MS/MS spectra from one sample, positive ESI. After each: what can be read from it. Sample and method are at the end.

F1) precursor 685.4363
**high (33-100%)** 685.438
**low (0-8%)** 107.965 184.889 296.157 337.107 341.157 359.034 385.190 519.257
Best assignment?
Tentative composition C42H63NaO4P+. Another ion of the same compound would help confirm this. RT = 397 s

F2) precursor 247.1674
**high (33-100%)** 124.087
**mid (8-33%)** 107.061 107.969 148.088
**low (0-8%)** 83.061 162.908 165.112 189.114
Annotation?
Fragment formulas: 189.114 C10H13N4+, 148.088 C8H10N3+, 124.087 C6H10N3+, 107.061 C6H7N2+, 83.061 C4H7N2+. Tentative composition C12H19N6+. RT = 399 s

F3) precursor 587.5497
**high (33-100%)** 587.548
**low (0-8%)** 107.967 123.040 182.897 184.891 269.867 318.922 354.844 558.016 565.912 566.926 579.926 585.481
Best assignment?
Reads as inorganic or metal-containing ion. A better scan would help confirm this. RT = 426 s

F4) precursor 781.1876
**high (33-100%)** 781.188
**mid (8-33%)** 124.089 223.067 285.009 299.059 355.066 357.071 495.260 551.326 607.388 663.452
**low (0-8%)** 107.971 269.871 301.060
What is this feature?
Reads as siloxane background ion. A better scan would help confirm this. RT = 433 s

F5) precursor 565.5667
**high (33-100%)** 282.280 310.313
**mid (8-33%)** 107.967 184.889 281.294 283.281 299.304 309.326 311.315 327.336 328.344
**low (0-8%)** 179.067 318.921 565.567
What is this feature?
[M+H]+ of C36H72N2O2; probably N-[2-(hexadecanoylamino)ethyl]octadecanamide, CCCCCCCCCCCCCCCCCC(=O)NCCNC(=O)CCCCCCCCCCCCCCC or a near isomer. RT = 434 s.
Chance of each structure for C36H72N2O2 [M+H]+: N-[2-(hexadecanoylamino)ethyl]octadecanamide, CCCCCCCCCCCCCCCCCC(=O)NCCNC(=O)CCCCCCCCCCCCCCC 72%; other 28%

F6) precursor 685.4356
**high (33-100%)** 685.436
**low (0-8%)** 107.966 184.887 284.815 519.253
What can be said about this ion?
Reads as siloxane background ion. A better scan would help confirm this. RT = 434 s

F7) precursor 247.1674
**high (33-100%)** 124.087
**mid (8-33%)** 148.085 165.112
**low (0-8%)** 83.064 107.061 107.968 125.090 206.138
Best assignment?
Composition C12H19N6+; not identified further. A better scan would help confirm this. RT = 439 s

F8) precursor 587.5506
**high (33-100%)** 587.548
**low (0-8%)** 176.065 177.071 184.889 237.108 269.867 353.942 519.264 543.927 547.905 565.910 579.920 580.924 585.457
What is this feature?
Reads as inorganic or metal-containing ion. A better scan would help confirm this. RT = 462 s

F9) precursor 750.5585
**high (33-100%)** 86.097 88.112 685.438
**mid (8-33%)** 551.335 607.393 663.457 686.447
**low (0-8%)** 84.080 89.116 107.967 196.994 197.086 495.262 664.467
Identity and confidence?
Low-mass fragments fit 88.112 C5H14N+, 86.097 C5H12N+, 84.080 C5H10N+. Possible markers: 86.097 (leucine or isoleucine immonium). RT = 491 s

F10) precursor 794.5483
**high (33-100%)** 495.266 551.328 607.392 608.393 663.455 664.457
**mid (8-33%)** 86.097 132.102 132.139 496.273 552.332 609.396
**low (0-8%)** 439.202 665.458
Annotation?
Low-mass fragments fit 132.139 C7H18NO+, 86.097 C5H12N+. RT = 500 s

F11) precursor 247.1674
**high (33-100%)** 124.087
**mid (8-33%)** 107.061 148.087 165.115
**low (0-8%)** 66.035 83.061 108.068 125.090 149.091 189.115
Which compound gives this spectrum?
Fragment formulas: 165.115 C8H13N4+, 148.087 C8H10N3+, 124.087 C6H10N3+. Tentative composition C12H19N6+. RT = 563 s

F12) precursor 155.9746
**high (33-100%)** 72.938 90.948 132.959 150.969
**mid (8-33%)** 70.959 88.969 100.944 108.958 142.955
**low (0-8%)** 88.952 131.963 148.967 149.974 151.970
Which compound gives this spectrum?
Reads as inorganic or metal-containing ion. RT = 570 s

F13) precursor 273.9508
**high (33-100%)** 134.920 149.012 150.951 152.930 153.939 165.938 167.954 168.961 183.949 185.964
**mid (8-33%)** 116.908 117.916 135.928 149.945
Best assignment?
Reads as inorganic or metal-containing ion. RT = 581 s

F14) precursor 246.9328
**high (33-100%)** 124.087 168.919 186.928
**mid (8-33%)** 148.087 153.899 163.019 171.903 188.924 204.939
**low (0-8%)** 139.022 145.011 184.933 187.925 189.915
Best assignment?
Reads as inorganic or metal-containing ion. RT = 595 s

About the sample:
Mass spectrometer: impact HD
Study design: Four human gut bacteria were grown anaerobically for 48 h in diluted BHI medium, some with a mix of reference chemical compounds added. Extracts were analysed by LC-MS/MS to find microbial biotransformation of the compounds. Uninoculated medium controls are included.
This injection: run type: pooled QC
Study: Human Gut Bacteria Pilot Biotransformation 48h
Accession: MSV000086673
